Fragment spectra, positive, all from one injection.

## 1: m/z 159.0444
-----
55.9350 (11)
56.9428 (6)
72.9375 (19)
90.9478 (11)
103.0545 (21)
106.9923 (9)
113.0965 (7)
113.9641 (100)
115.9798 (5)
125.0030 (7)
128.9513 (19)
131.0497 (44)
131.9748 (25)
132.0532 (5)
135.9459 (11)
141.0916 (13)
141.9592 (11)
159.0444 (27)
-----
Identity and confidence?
Ion formula probably C10H7O2+. Possibly formed in the source. Much of the strong signal is not assigned to this ion. It comes off at 141 s.

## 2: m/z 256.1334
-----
55.0548 (14) [C4H7+]
72.9375 (3)
83.0495 (6) [C5H7O+]
101.0600 (25) [C5H9O2+]
113.9641 (15)
131.9748 (3)
156.0811 (66) [C11H10N+]
157.0845 (7)
182.1183 (3)
187.0056 (3)
210.1133 (3)
256.1337 (100) [precursor]
-----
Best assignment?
Ion C16H18NO2+, likely [M]+ of C16H18NO2; structure open. Likely class: Pyridines and derivatives. It comes off at 146 s.
Candidates for C16H18NO2 [M]+, with the chance of each: 18% O=C(O)CCCC[n+]1ccc(-c2ccccc2)cc1 (in silico) | 3% O=C(O)CCCC[n+]1cccc(-c2ccccc2)c1 (in silico) | 79% something else

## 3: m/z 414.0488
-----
57.0341 (11) [C3H5O+]
70.0656 (7)
81.0338 (5) [C5H5O+]
85.0287 (100) [C4H5O2+]
86.0967 (5)
89.0599 (15) [C4H9O2+]
96.0446 (4)
97.0287 (4) [C5H5O2+]
121.0055 (18) [C4H6ClO2+]
127.0395 (7) [C6H7O3+]
133.0865 (13) [C6H13O3+]
145.0056 (10) [C6H6ClO2+]
162.0320 (10) [C6H9ClNO2+]
163.0160 (19) [C6H8ClO3+]
180.0427 (5) [C6H11ClNO3+]
180.9823 (28) [C6H7Cl2O2+]
181.0267 (8) [C6H10ClO4+]
182.9796 (9)
198.0535 (6) [C6H13ClNO4+]
198.9931 (99) [C6H9Cl2O3+]
199.9965 (6)
200.9902 (32)
216.0194 (13) [C6H12Cl2NO3+]
216.0639 (9) [C6H15ClNO5+]
218.0166 (4)
234.0300 (6) [C6H14Cl2NO4+]
371.2284 (7)
-----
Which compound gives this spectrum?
Likely Sucralose, OCC1OC(OC2(CCl)OC(CCl)C(O)C2O)C(O)C(O)C1Cl or a close isomer (C12H19Cl3O8, [M+NH4]+). Likely class: Organooxygen compounds. It comes off at 144 s.
Candidates for C12H19Cl3O8 [M+NH4]+, with the chance of each: 46% Sucralose, OCC1OC(OC2(CCl)OC(CCl)C(O)C2O)C(O)C(O)C1Cl | 8% OCC1OC(CCl)(OC2OC(CCl)C(Cl)C(O)C2O)C(O)C1O | 6% OC1C(CCl)OC(OC2(CCl)OC(CCl)C(O)C2O)C(O)C1O | 5% OCC1(OC2OC(CCl)C(Cl)C(O)C2O)OC(CCl)C(O)C1O | 35% something else

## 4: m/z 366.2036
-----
70.0656 (16) [C4H8N+]
72.0812 (20) [C4H10N+]
74.0604 (6) [C3H8NO+]
84.0811 (18) [C5H10N+]
86.0967 (25) [C5H12N+]
101.0713 (9) [C4H9N2O+]
116.0710 (5) [C5H10NO2+]
120.0812 (15) [C8H10N+]
124.0763 (14) [C7H10NO+]
128.1075 (5) [C7H14NO+]
129.1027 (16) [C6H13N2O+]
130.0867 (6) [C6H12NO2+]
132.1026 (8) [C6H14NO2+]
136.0763 (100) [C8H10NO+]
137.0795 (9)
166.0868 (8) [C9H12NO2+]
173.1291 (99) [C8H17N2O2+]
174.1324 (5)
201.1242 (27) [C9H17N2O3+]
207.1135 (74) [C11H15N2O2+]
208.1171 (8)
235.1084 (14) [C12H15N2O3+]
267.1347 (5) [C13H19N2O4+]
295.1660 (5) [C15H23N2O4+]
366.2050 (16) [precursor]
-----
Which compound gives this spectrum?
Tentatively Thr-Val-Phe, CC(C)C(NC(=O)C(N)C(C)O)C(=O)NC(Cc1ccccc1)C(=O)O or a related isomer (C18H27N3O5, [M+H]+). It comes off at 146 s.
Candidates for C18H27N3O5 [M+H]+, with the chance of each: 57% Thr-Val-Phe, CC(C)C(NC(=O)C(N)C(C)O)C(=O)NC(Cc1ccccc1)C(=O)O | 3% Val-Thr-Phe, CC(C)C(N)C(=O)NC(C(=O)NC(Cc1ccccc1)C(=O)O)C(C)O | 40% something else

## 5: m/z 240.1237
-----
59.0497 (5) [C3H7O+]
84.0811 (5) [C5H10N+]
85.0287 (4) [C4H5O2+]
89.0599 (6) [C4H9O2+]
101.0601 (7) [C5H9O2+]
120.0812 (4) [C8H10N+]
122.0606 (4) [C7H8NO+]
126.0555 (21) [C6H8NO2+]
129.1030 (4)
134.0608 (4) [C8H8NO+]
135.0809 (4) [C9H11O+]
138.0556 (5) [C7H8NO2+]
148.0761 (6) [C9H10NO+]
152.0709 (4) [C8H10NO2+]
159.0445 (60) [C10H7O2+]
160.0477 (8)
164.0710 (20) [C9H10NO2+]
166.0868 (7) [C9H12NO2+]
175.1237 (6)
180.0661 (12) [C9H10NO3+]
182.0820 (13) [C9H12NO3+]
194.0823 (19) [C10H12NO3+]
194.1183 (41) [C11H16NO2+]
195.1219 (6)
196.0976 (5) [C10H14NO3+]
205.0506 (10)
206.0818 (4) [C11H12NO3+]
212.0924 (6) [C10H14NO4+]
221.1291 (6)
222.0223 (20)
222.0766 (24)
222.1128 (5) [C12H16NO3+]
223.0797 (5)
224.0924 (15) [C11H14NO4+]
224.1286 (8)
240.1236 (100) [precursor]
-----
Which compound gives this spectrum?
Ion C12H18NO4+, likely [M+H]+ of C12H17NO4; structure open. It comes off at 142 s.

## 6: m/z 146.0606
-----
84.0447 (2)
84.0811 (2)
91.0543 (1) [C7H7+]
102.0551 (1)
105.9541 (1)
118.0656 (3) [C8H8N+]
123.9648 (2)
128.0499 (14) [C9H6N+]
129.0531 (1)
130.0504 (1)
130.0867 (1)
146.0606 (100) [precursor]
-----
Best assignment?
Composition C9H8NO+; not identified further. This scan alone may not settle the call. It comes off at 144 s.

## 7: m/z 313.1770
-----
55.0549 (6) [C4H7+]
59.0497 (28) [C3H7O+]
70.0656 (18) [C4H8N+]
72.0812 (13) [C4H10N+]
84.0811 (17) [C5H10N+]
86.0967 (25) [C5H12N+]
89.0599 (26) [C4H9O2+]
101.0600 (15) [C5H9O2+]
103.0756 (41) [C5H11O2+]
107.0495 (21) [C7H7O+]
114.0376 (13)
116.0710 (14) [C5H10NO2+]
120.0813 (6) [C8H10N+]
126.0554 (8) [C6H8NO2+]
126.0918 (5) [C7H12NO+]
129.1028 (9) [C6H13N2O+]
133.0865 (16) [C6H13O3+]
136.0763 (6) [C8H10NO+]
146.0605 (7) [C9H8NO+]
147.1024 (10) [C7H15O3+]
178.0361 (6)
188.0715 (14)
196.0979 (12) [C10H14NO3+]
208.0975 (10) [C11H14NO3+]
210.1133 (8) [C11H16NO3+]
221.1291 (6) [C12H17N2O2+]
233.0814 (5)
235.1085 (5) [C12H15N2O3+]
236.0921 (23) [C12H14NO4+]
250.1082 (8) [C13H16NO4+]
253.1186 (10) [C12H17N2O4+]
260.0926 (10)
278.1026 (29)
297.0876 (5)
297.1918 (14)
313.1766 (100) [precursor]
-----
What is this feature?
Ion formula probably C15H25N2O5+. This ion alone may not settle the call. It comes off at 142 s.

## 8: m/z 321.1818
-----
55.0549 (4) [C4H7+]
60.0450 (2) [C2H6NO+]
70.0655 (12) [C4H8N+]
72.0812 (9) [C4H10N+]
84.0447 (2) [C4H6NO+]
84.0811 (10) [C5H10N+]
86.0967 (18) [C5H12N+]
98.0603 (10) [C5H8NO+]
101.0601 (5) [C5H9O2+]
113.0713 (11) [C5H9N2O+]
116.0710 (10) [C5H10NO2+]
118.0867 (3) [C5H12NO2+]
120.0813 (31) [C8H10N+]
123.0444 (2) [C7H7O2+]
126.0555 (4) [C6H8NO2+]
129.1028 (7) [C6H13N2O+]
132.1024 (3) [C6H14NO2+]
136.0760 (2) [C8H10NO+]
138.0919 (2) [C8H12NO+]
161.0748 (3)
164.0710 (5) [C9H10NO2+]
177.1028 (23) [C10H13N2O+]
178.1063 (2)
180.0663 (2) [C9H10NO3+]
181.0977 (9) [C9H13N2O2+]
185.0926 (4) [C8H13N2O3+]
205.0975 (5) [C11H13N2O2+]
221.1289 (12) [C12H17N2O2+]
222.1325 (3)
231.1134 (3) [C13H15N2O2+]
258.1610 (2)
259.1447 (2) [C15H19N2O2+]
276.1714 (2)
305.1138 (3)
305.1504 (3) [C16H21N2O4+]
321.1816 (100) [precursor]
-----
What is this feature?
Ion formula probably C17H25N2O4+. This ion alone may not settle the call. It comes off at 141 s.

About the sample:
Source: Homo sapiens
Instrument: Q Exactive
Extract: methanol-water (1:1)
Method: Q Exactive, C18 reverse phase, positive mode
Material: feces
Material form: lyophilized
Treatment: vegan diet
Data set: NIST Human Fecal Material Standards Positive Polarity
